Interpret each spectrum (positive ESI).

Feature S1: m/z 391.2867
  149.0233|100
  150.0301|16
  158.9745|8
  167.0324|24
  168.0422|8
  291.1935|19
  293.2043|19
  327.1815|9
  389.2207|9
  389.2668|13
Likely formula C24H38O4 ([M+H]+, ion C24H39O4+). Likely class: Benzene and substituted derivatives. Estimated probability 0.79. Retention 337 s.
Peak formulas, by exact mass: 149.0233 C8H5O3+; 167.0324 C8H7O4+; 291.1935 C18H27O3+

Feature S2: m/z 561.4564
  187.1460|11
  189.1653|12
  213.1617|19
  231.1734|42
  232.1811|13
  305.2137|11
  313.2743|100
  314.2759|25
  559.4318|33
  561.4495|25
Tentative composition C35H61O5+. Retention 727 s.
Peak formulas, by exact mass: 187.1460 C14H19+; 189.1653 C14H21+; 213.1617 C16H21+; 231.1734 C16H23O+; 305.2137 C19H29O3+; 313.2743 C19H37O3+; 561.4495 C35H61O5+ precursor

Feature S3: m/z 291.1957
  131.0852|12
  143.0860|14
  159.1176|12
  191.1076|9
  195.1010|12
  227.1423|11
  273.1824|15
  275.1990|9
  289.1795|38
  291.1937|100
Tentative composition C18H27O3+. Estimated probability 0.85. Retention 311 s.
Peak formulas, by exact mass: 131.0852 C10H11+; 143.0860 C11H11+; 159.1176 C12H15+; 191.1076 C12H15O2+; 195.1010 C11H15O3+; 227.1423 C16H19O+; 273.1824 C18H25O2+; 291.1937 C18H27O3+ precursor

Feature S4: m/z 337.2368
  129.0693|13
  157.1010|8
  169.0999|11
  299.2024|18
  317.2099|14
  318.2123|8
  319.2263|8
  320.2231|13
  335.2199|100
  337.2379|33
Ion formula C20H33O4+; adduct and structure open. Retention 277 s.

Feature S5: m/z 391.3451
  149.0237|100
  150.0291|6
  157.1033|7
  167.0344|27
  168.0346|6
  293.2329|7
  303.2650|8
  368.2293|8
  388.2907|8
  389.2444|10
Tentative composition C22H47O5+. This scan alone may not settle the call. Retention 573 s.

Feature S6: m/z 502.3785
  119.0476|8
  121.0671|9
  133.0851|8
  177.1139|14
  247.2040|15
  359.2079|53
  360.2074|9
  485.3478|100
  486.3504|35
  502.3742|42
Likely formula C27H48O7 ([M+NH4]+, ion C27H52NO7+). Estimated probability 0.80. Retention 470 s.
Peak formulas, by exact mass: 119.0476 C8H7O+; 247.2040 C17H27O+; 359.2079 C18H31O7+; 485.3478 C27H49O7+; 502.3742 C27H52NO7+ precursor
Chance of each structure for C27H48O7 [M+NH4]+: CCCCCCC(C)(C)c1ccc(OCCOCCOCCOCCOCCOCCO)cc1: 0.50; other: 0.50

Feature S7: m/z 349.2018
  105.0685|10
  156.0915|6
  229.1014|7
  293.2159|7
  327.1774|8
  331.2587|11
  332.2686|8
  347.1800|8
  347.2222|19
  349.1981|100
Tentative composition C18H30NaO5+. Another ion of the same compound would help confirm this. Retention 322 s.

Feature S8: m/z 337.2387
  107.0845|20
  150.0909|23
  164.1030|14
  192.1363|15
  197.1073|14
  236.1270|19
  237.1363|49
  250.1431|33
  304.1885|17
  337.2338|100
Tentative composition C20H33O4+. Another ion of the same compound would help confirm this. Much of the strong signal is not assigned to this ion. Retention 397 s.

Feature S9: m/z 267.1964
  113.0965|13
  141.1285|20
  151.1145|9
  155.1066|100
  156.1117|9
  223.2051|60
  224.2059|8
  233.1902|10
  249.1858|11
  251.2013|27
Tentative composition C16H27O3+. Estimated probability 0.84. Retention 344 s.
Peak formulas, by exact mass: 113.0965 C7H13O+; 141.1285 C9H17O+; 155.1066 C9H15O2+; 223.2051 C15H27O+; 249.1858 C16H25O2+

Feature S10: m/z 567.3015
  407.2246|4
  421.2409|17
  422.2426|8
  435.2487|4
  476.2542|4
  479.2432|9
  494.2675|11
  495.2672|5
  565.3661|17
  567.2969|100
Tentative composition C34H39N4O4+. This scan alone may not settle the call. Estimated probability 0.70. Retention 490 s.
Peak formulas, by exact mass: 421.2409 C28H29N4+; 435.2487 C28H35O4+; 479.2432 C30H31N4O2+; 494.2675 C33H36NO3+; 495.2672 C32H35N2O3+; 567.2969 C34H39N4O4+ precursor

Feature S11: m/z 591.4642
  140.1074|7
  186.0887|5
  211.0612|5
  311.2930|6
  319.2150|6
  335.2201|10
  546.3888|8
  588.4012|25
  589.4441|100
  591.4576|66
Tentative composition C36H63O6+. Retention 718 s.

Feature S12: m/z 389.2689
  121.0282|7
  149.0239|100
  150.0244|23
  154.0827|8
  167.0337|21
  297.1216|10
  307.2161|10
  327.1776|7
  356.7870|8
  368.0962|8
Tentative composition C24H37O4+. Estimated probability 0.79. Retention 505 s.
Peak formulas, by exact mass: 121.0282 C7H5O2+; 149.0239 C8H5O3+; 167.0337 C8H7O4+
Chance of each structure for C24H36O4 [M+H]+: 2-[(E)-hexadec-14-enoxy]carbonylbenzoic acid, CC=CCCCCCCCCCCCCCOC(=O)c1ccccc1C(=O)O: 0.25; 2-[(E)-hexadec-8-enoxy]carbonylbenzoic acid, CCCCCCCC=CCCCCCCCOC(=O)c1ccccc1C(=O)O: 0.17; 2-hexadec-15-enoxycarbonylbenzoic acid, C=CCCCCCCCCCCCCCCOC(=O)c1ccccc1C(=O)O: 0.11; 2-[(E)-hexadec-10-enoxy]carbonylbenzoic acid, CCCCCC=CCCCCCCCCCOC(=O)c1ccccc1C(=O)O: 0.04; 2-[(E)-hexadec-9-enoxy]carbonylbenzoic acid, CCCCCCC=CCCCCCCCCOC(=O)c1ccccc1C(=O)O: 0.04; other: 0.39

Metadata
Sample origin: Cyanobacteria
Acquired on: maXis
Preparation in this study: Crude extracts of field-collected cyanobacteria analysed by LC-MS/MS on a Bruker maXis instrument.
Method: maXis LC-MS/MS
Material: field-collected marine cyanobacteria crude extract
Project: Marine Cyanobacteria of Panamanian and Red Sea Origin
